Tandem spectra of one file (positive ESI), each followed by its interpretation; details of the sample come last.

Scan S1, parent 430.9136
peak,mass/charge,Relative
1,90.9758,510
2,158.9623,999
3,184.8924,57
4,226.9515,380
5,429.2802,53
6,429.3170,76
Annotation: Likely salt cluster ion: C6H6O12Na7+. It comes off at 12.1 min.

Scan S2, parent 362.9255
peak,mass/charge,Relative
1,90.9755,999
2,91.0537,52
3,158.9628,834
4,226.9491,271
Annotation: Likely salt cluster ion: C2H9O10SNa6+. It comes off at 12.2 min.

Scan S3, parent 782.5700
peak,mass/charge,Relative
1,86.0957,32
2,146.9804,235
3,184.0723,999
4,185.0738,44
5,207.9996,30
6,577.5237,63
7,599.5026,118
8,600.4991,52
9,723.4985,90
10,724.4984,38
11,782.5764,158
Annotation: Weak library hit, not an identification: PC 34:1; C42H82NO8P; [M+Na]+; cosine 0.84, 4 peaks. Formula: undetermined. It comes off at 9.1 min.

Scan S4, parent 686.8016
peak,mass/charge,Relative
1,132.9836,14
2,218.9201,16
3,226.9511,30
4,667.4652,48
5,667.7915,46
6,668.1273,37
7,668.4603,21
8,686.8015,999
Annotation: Reads as inorganic or metal-containing ion. This scan alone may not settle the call. It comes off at 11.5 min.

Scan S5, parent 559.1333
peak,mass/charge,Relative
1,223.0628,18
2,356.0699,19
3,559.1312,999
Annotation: Reads as siloxane background ion. This scan alone may not settle the call. It comes off at 8.5 min.

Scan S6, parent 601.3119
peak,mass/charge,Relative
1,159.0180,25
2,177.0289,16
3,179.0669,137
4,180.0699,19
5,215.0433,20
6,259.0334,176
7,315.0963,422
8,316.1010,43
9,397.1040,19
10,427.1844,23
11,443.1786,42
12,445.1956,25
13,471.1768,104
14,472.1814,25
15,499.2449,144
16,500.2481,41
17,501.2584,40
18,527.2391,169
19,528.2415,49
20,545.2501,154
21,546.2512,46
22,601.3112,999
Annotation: Likely formula C28H51O10P ([M+Na]+, ion C28H51NaO10P+). This scan alone may not settle the call. It comes off at 8.3 min.
Annotated peaks: 601.3112 = C28H51NaO10P+ (precursor); 545.2501 = C24H43NaO10P+ (loss of C4H8); 527.2391 = C24H41NaO9P+ (loss of C4H10O); 471.1768 = C20H33NaO9P+ (loss of C8H18O); 443.1786 = C19H33NaO8P+ (loss of C9H18O2); 427.1844 = C19H33NaO7P+ (loss of C9H18O3)

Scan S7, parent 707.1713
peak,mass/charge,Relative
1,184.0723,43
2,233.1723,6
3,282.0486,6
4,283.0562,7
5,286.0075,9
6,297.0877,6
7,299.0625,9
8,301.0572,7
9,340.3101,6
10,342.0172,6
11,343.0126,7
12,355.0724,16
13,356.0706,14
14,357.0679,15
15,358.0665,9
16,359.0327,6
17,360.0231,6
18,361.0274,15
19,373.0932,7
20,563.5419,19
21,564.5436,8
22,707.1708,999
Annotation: Reads as siloxane background ion. This scan alone may not settle the call. It comes off at 9.6 min.

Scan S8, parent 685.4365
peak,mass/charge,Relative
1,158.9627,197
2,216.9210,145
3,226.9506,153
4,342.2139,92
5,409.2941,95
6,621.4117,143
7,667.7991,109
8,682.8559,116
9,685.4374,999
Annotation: Ion formula probably C42H63NaO4P+. Another ion of the same compound would help confirm this. It comes off at 11.7 min.

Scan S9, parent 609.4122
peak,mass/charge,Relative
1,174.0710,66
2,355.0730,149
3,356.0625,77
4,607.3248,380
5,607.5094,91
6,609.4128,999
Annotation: Reads as siloxane background ion. This scan alone may not settle the call. It comes off at 10.5 min.

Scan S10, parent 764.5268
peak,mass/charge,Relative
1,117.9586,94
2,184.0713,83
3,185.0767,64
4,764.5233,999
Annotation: Ion formula probably C43H75NO8P+. This scan alone may not settle the call. It comes off at 11.1 min.

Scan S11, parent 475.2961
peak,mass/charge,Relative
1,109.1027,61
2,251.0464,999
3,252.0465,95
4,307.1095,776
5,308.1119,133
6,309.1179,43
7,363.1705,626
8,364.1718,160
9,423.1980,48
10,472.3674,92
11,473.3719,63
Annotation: Likely formula C28H43O4P ([M+H]+, ion C28H44O4P+). Likely class: Organic phosphoric acids and derivatives. It comes off at 8.0 min.
Annotated peaks: 363.1705 = C20H28O4P+ (loss of C8H16); 307.1095 = C16H20O4P+ (loss of C12H24)
Candidates for C28H43O4P [M+H]+, with the chance of each: bis(2,4-ditert-butylphenyl) hydrogen phosphate, CC(C)(C)c1ccc(OP(=O)(O)Oc2ccc(C(C)(C)C)cc2C(C)(C)C)c(C(C)(C)C)c1 30%; bis(2,6-ditert-butylphenyl) hydrogen phosphate, CC(C)(C)c1cccc(C(C)(C)C)c1OP(=O)(O)Oc1c(C(C)(C)C)cccc1C(C)(C)C 7%; CC(C)(C)CC(C)(C)c1ccc(OP(=O)(O)Oc2ccc(C(C)(C)CC(C)(C)C)cc2)cc1 4%; bis(3,5-ditert-butylphenyl) hydrogen phosphate, CC(C)(C)c1cc(OP(=O)(O)Oc2cc(C(C)(C)C)cc(C(C)(C)C)c2)cc(C(C)(C)C)c1 3%; other 56%

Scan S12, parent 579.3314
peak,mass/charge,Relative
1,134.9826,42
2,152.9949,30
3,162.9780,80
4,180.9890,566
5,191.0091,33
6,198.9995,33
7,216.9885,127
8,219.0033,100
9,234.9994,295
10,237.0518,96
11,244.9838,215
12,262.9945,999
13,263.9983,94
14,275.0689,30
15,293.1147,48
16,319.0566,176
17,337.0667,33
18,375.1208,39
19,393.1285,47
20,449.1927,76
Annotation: Likely formula C28H51O10P ([M+H]+, ion C28H52O10P+). This scan alone may not settle the call. It comes off at 8.3 min.
Annotated peaks: 449.1927 = C20H34O9P+ (loss of C8H18O); 393.1285 = C16H26O9P+ (loss of C12H26O); 244.9838 = C8H6O7P+; 216.9885 = C7H6O6P+; 180.9890 = C4H6O6P+; 162.9780 = C4H4O5P+; 134.9826 = C3H4O4P+
Candidates for C28H51O10P [M+H]+, with the chance of each: CCCCOC(=O)CC(C(=O)OCCCC)P(=O)(OCCCC)C(CC(=O)OCCCC)C(=O)OCCCC (in silico) 13%; other 87%

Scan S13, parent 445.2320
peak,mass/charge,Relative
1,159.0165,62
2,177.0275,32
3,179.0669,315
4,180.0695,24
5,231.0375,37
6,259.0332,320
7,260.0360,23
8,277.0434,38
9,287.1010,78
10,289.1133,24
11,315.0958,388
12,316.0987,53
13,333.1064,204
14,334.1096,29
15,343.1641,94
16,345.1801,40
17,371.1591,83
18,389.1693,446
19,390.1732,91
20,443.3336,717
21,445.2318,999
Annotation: Ion formula probably C20H39NaO7P+. It comes off at 7.5 min.
Annotated peaks: 445.2318 = C20H39NaO7P+ (precursor); 389.1693 = C16H31NaO7P+ (loss of C4H8); 371.1591 = C16H29NaO6P+ (loss of C4H10O); 333.1064 = C12H23NaO7P+ (loss of C8H16); 315.0958 = C12H21NaO6P+ (loss of C8H18O); 287.1010 = C11H21NaO5P+ (loss of C9H18O2); 277.0434 = C8H15NaO7P+ (loss of C12H24); 259.0332 = C8H13NaO6P+ (loss of C12H26O); 177.0275 = C4H11NaO4P+; 159.0165 = C4H9NaO3P+

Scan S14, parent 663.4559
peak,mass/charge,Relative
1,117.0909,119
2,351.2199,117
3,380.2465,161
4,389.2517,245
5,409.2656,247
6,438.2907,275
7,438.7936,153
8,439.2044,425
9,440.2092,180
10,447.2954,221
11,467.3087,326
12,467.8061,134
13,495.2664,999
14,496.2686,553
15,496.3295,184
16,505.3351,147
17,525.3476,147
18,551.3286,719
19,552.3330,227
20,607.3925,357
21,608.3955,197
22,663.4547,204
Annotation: [M+H]+ of C42H63O4P; best candidate, uncertain: Tris(2,4-di-tert-butylphenyl)phosphate, CC(C)(C)c1ccc(OP(=O)(Oc2ccc(C(C)(C)C)cc2C(C)(C)C)Oc2ccc(C(C)(C)C)cc2C(C)(C)C)c(C(C)(C)C)c1. Likely class: Organic phosphoric acids and derivatives. It comes off at 11.5 min.
Annotated peaks: 663.4547 = C42H64O4P+ (precursor); 607.3925 = C38H56O4P+ (loss of C4H8); 551.3286 = C34H48O4P+ (loss of C8H16); 525.3476 = C33H50O3P+ (loss of C9H14O); 505.3351 = C30H50O4P+ (loss of C12H14); 495.2664 = C30H40O4P+ (loss of C12H24); 447.2954 = C27H44O3P+; 439.2044 = C26H32O4P+
Candidates for C42H63O4P [M+H]+, with the chance of each: Tris(2,4-di-tert-butylphenyl)phosphate, CC(C)(C)c1ccc(OP(=O)(Oc2ccc(C(C)(C)C)cc2C(C)(C)C)Oc2ccc(C(C)(C)C)cc2C(C)(C)C)c(C(C)(C)C)c1 53%; tris(2,6-ditert-butylphenyl) phosphate, CC(C)(C)c1cccc(C(C)(C)C)c1OP(=O)(Oc1c(C(C)(C)C)cccc1C(C)(C)C)Oc1c(C(C)(C)C)cccc1C(C)(C)C 6%; other 41%

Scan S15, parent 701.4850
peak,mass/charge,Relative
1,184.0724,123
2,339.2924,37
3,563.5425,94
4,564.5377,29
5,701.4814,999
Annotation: Ion formula probably C37H70N2O8P+. It comes off at 8.5 min.

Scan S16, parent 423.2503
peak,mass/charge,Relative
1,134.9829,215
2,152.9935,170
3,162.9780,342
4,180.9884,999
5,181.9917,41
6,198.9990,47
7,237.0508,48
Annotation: [M+H]+ of C20H39O7P; best candidate, uncertain: dibutyl 2-dibutoxyphosphorylbutanedioate, CCCCOC(=O)CC(C(=O)OCCCC)P(=O)(OCCCC)OCCCC. Likely class: Organic phosphonic acids and derivatives. It comes off at 7.5 min.
Annotated peaks: 237.0508 = C8H14O6P+ (loss of C12H26O); 180.9884 = C4H6O6P+; 162.9780 = C4H4O5P+; 152.9935 = C3H6O5P+; 134.9829 = C3H4O4P+
Candidates for C20H39O7P [M+H]+, with the chance of each: dibutyl 2-dibutoxyphosphorylbutanedioate, CCCCOC(=O)CC(C(=O)OCCCC)P(=O)(OCCCC)OCCCC 64%; other 36%

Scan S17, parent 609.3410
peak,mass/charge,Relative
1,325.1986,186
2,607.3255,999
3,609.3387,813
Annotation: Ion formula probably C34H50NaO8+. Another ion of the same compound would help confirm this. It comes off at 7.5 min.

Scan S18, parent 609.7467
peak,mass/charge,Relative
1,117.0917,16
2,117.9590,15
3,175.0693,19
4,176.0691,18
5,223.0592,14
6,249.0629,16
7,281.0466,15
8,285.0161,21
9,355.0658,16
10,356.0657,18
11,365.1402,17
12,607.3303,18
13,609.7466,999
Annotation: Reads as siloxane background ion. This scan alone may not settle the call. It comes off at 10.5 min.

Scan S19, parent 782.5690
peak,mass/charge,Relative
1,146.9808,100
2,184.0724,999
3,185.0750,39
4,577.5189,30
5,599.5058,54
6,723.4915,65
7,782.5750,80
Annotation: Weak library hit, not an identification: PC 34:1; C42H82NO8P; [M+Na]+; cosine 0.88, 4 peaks. Formula: undetermined. It comes off at 9.7 min.

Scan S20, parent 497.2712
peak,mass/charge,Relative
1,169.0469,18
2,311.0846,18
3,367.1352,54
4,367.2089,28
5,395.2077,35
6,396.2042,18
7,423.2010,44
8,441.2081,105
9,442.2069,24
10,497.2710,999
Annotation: Ion formula probably C28H42NaO4S+. This scan alone may not settle the call. It comes off at 7.7 min.
Annotated peaks: 497.2710 = C28H42NaO4S+ (precursor); 441.2081 = C24H34NaO4S+ (loss of C4H8); 367.2089 = C24H31OS+ (loss of C4H11NaO3); 367.1352 = C20H24NaO3S+ (loss of C8H18O)
Candidates for C28H42O4S [M+Na]+, with the chance of each: Lunacalcipol, C=C1C(=CC=C2CCCC3(C)C(C(C)CC=CS(=O)(=O)C(C)(C)C)=CCC23)CC(O)CC1O 37%; other 63%

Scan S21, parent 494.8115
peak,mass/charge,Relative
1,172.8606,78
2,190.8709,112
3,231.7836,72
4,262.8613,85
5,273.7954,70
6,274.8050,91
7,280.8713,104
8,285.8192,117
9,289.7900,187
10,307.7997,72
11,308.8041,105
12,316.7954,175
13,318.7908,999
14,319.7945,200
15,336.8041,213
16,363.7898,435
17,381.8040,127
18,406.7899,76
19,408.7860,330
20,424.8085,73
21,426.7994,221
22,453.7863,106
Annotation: Reads as inorganic or metal-containing ion. It comes off at 10.6 min.

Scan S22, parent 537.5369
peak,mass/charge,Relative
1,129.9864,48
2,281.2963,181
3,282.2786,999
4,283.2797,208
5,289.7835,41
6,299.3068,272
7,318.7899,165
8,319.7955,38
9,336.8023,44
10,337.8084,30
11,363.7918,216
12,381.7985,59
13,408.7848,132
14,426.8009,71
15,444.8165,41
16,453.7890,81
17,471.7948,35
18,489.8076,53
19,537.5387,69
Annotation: [M+H]+ of C34H68N2O2; a weak lead is N-[2-(hexadecanoylamino)ethyl]hexadecanamide, CCCCCCCCCCCCCCCC(=O)NCCNC(=O)CCCCCCCCCCCCCCC or something close to it. Likely class: Fatty Acyls. It comes off at 11.4 min.
Annotated peaks: 299.3068 = C18H39N2O+; 282.2786 = C18H36NO+
Candidates for C34H68N2O2 [M+H]+, with the chance of each: N-[2-(hexadecanoylamino)ethyl]hexadecanamide, CCCCCCCCCCCCCCCC(=O)NCCNC(=O)CCCCCCCCCCCCCCC 65%; other 35%

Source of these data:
Sample origin: Homo sapiens
Acquired on: maXis
Sample metadata: material: vaginal swab; clinical group: pregnant; method: C18 RP-UHPLC, positive, Bruker maXis Impact; treatment: before probiotic supplement
Study: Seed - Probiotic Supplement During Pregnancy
